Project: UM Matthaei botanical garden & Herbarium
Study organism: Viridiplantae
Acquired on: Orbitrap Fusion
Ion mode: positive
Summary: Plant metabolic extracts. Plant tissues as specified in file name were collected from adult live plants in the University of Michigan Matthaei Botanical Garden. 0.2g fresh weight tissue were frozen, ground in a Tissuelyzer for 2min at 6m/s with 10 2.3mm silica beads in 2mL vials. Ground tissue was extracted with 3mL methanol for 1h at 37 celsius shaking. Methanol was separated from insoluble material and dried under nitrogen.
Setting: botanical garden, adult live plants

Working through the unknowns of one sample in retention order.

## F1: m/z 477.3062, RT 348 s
143.034 100 C6H7O4+
281.248 67 C18H33O2+
121.101 67 C9H13+
263.237 53 C18H31O+
135.117 46 C10H15+
71.050 39 C4H7O+
81.070 29 C6H9+
95.086 23 C7H11+
67.055 22 C5H7+
107.086 18 C8H11+
149.133 17 C11H17+
109.101 16 C8H13+
123.117 15 C9H15+
163.148 15 C12H19+
97.065 13 C6H9O+
245.226 11
161.044 11 C6H9O5+
85.065 9 C5H9O+
Assignment: Tentative composition C24H45O9+. Another ion of the same compound would help confirm this.

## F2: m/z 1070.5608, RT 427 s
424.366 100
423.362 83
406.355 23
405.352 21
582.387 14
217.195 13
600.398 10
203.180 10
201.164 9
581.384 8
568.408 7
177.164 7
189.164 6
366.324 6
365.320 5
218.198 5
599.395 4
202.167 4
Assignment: The ion is C54H85O21+. What was isolated is the M+1 isotope of that ion.

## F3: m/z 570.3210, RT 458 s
76.022 100 C2H6NS+
423.268 48 C23H39N2O3S+
338.251 48 C20H36NOS+
179.049 42
366.246 32 C21H36NO2S+
162.022 20 C5H8NO3S+
130.050 16 C5H8NO3+
233.059 14 C8H13N2O4S+
308.091 12 C10H18N3O6S+
263.237 11 C18H31O+
245.059 9 C9H13N2O4S+
215.049 8
570.323 8 C28H48N3O7S+ (precursor)
495.289 7 C26H43N2O5S+
441.277 7 C26H37N2O4+
170.027 6 C7H8NO2S+
133.086 6
89.060 6
Assignment: Ion C28H48N3O7S+, likely [M+H]+ of C28H47N3O7S; structure open.
Possible structures for C28H47N3O7S [M+H]+ (probability): 0.13 CCCCCC=CCC=CCCCCCCCC(=O)SCC(NC(=O)CCC(N)C(=O)O)C(=O)NCC(=O)O; 0.06 CCCCCC=CCC=CCCCCCCCC(=O)NC(CCC(=O)NC(CS)C(=O)NCC(=O)O)C(=O)O (in silico); 0.81 other
